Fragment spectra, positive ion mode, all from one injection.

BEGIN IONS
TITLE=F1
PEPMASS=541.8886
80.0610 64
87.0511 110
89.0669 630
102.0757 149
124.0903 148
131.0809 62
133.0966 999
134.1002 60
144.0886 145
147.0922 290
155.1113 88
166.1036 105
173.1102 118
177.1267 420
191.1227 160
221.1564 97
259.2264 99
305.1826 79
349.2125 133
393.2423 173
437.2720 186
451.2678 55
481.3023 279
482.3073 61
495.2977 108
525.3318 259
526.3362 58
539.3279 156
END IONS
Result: Fragments with one fitting formula: 133.0966 C5H13N2O2+, 131.0809 C5H11N2O2+. Elutes at 6.1 min.

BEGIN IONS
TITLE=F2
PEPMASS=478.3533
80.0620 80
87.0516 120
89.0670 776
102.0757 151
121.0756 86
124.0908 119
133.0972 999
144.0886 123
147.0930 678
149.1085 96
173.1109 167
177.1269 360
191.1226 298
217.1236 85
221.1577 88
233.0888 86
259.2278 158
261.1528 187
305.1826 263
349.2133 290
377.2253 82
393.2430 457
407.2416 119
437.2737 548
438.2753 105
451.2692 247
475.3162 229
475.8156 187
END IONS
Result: Ion formula probably C28H48NO5+. This ion alone may not settle the call. Elutes at 6.2 min.

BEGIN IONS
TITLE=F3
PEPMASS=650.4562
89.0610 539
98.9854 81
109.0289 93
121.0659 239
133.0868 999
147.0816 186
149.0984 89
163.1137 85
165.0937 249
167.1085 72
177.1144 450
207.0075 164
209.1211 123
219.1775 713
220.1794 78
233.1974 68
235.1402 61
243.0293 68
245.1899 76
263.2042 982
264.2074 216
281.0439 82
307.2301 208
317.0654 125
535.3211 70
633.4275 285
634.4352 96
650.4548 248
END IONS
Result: Losses from the precursor: NH3 to 633.4275. Elutes at 6.4 min.

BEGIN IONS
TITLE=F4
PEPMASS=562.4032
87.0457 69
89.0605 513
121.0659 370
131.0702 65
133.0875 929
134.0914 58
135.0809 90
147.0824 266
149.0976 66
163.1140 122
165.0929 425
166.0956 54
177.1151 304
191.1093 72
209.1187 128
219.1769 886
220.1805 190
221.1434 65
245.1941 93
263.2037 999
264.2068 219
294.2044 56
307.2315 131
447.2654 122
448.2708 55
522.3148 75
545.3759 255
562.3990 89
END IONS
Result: Losses from the precursor: NH3 to 545.3759. Fragments with one fitting formula: 131.0702 C6H11O3+. Elutes at 6.4 min.

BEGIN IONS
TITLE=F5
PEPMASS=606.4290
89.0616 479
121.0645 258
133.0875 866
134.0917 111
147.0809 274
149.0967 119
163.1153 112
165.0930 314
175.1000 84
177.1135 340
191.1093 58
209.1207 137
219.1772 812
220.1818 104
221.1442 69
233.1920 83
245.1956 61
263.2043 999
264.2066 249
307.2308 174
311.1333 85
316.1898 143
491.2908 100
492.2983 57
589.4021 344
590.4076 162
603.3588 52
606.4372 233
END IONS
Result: Losses from the precursor: NH3 to 589.4021. Fragments with one fitting formula: 121.0645 C8H9O+. Elutes at 6.4 min.

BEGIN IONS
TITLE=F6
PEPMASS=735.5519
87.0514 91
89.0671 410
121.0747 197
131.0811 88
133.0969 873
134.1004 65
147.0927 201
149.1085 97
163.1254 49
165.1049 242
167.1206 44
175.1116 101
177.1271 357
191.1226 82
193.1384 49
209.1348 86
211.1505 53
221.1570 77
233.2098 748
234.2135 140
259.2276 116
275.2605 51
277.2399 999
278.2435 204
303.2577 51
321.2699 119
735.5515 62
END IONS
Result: Fragments with one fitting formula: 133.0969 C5H13N2O2+, 131.0811 C5H11N2O2+. Elutes at 6.5 min.

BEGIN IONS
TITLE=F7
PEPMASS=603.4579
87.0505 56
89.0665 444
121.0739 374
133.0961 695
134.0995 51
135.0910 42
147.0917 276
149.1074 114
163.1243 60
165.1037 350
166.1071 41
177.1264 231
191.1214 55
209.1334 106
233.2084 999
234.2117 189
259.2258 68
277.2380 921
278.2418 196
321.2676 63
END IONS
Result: Fragments with one fitting formula: 149.1074 C9H13N2+, 147.0917 C9H11N2+. Elutes at 6.6 min.

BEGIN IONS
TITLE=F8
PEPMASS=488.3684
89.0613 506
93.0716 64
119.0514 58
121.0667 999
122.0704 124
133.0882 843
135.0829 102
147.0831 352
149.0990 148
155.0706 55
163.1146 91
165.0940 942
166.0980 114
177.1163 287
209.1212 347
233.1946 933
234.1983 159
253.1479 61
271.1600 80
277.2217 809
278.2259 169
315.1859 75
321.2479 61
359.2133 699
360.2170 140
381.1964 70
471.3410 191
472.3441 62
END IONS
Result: Losses from the precursor: NH3 to 471.3410. Elutes at 6.7 min.

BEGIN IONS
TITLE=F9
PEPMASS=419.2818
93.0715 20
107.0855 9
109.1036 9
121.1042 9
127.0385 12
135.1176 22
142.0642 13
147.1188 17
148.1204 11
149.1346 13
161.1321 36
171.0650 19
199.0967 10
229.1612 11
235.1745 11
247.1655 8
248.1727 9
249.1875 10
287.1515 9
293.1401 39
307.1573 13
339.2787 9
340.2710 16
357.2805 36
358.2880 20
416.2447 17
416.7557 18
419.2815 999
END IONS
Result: Fragments with one fitting formula: 171.0650 C8H11O4+, 161.1321 C12H17+, 127.0385 C6H7O3+, 107.0855 C8H11+. Elutes at 6.9 min.

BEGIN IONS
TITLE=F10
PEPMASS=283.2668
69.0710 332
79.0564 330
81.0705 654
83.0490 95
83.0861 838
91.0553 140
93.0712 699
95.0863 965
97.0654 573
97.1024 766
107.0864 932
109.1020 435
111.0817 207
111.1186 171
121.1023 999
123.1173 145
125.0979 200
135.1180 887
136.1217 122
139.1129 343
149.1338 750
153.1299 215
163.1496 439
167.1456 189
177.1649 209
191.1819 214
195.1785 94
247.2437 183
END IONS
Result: Fragments with one fitting formula: 83.0490 C5H7O+. Elutes at 7.0 min.

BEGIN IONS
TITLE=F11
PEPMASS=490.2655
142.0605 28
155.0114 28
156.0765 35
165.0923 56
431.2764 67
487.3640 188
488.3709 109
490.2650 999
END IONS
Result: Fragments with one fitting formula: 156.0765 C6H10N3O2+, 142.0605 C5H8N3O2+. Elutes at 7.4 min.

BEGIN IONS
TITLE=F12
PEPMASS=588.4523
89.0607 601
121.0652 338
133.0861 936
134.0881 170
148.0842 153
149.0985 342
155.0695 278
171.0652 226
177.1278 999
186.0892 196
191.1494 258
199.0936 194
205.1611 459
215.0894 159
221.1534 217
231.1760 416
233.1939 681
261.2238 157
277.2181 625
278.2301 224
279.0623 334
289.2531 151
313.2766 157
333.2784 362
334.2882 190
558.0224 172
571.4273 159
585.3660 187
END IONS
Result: Fragments with one fitting formula: 171.0652 C8H11O4+, 155.0695 C8H11O3+, 133.0861 C6H13O3+. Elutes at 7.6 min.

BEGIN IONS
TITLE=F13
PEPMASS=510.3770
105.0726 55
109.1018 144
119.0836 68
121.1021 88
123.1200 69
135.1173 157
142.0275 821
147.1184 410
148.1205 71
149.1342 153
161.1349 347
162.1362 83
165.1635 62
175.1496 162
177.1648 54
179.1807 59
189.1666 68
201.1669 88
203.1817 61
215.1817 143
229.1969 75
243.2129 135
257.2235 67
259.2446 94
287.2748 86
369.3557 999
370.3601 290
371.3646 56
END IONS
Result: Losses from the precursor: C2H8NO4P to 369.3557. Fragments with one fitting formula: 165.1635 C12H21+. Elutes at 7.9 min.

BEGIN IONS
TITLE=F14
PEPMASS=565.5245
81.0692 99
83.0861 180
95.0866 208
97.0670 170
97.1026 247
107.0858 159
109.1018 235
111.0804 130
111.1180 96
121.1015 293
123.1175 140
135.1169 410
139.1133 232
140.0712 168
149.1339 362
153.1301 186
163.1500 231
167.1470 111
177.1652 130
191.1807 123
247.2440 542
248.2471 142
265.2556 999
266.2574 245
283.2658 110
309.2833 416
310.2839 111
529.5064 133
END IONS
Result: Fragments with one fitting formula: 135.1169 C10H15+, 121.1015 C9H13+, 111.0804 C7H11O+, 107.0858 C8H11+. Elutes at 8.3 min.

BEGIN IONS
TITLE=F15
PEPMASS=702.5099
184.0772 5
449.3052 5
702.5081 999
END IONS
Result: The ion is C38H73NO8P+. This scan alone may not settle the call. Elutes at 9.1 min.

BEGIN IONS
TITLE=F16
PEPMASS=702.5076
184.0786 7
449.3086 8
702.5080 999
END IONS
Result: The ion is C38H73NO8P+. This scan alone may not settle the call. Elutes at 9.1 min.

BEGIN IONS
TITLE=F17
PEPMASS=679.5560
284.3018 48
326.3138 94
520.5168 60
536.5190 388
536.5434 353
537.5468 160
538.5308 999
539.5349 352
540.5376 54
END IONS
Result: Reads as inorganic or metal-containing ion. Elutes at 9.3 min.

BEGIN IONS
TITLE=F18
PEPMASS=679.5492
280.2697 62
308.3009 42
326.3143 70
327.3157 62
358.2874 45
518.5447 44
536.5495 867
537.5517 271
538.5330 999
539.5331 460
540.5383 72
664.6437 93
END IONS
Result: Reads as inorganic or metal-containing ion. This scan alone may not settle the call. Elutes at 9.4 min.

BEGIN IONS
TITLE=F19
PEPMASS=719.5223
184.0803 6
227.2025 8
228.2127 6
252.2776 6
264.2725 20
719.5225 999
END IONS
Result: Ion formula probably C44H72NaO6+. This ion alone may not settle the call. Elutes at 9.5 min.

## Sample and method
Organism: Homo sapiens
MS platform: maXis
Preparation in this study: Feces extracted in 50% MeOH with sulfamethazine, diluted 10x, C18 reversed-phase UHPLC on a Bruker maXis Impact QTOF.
Run details: clinical group: HIV infection with opioid and methamphetamine addiction; method: C18 RP-UHPLC, Bruker maXis Impact; material: feces; treatment: with buffer; extract: 50% methanol
Title: SEED - HNRC MIBI HIV fecal samples 04042019
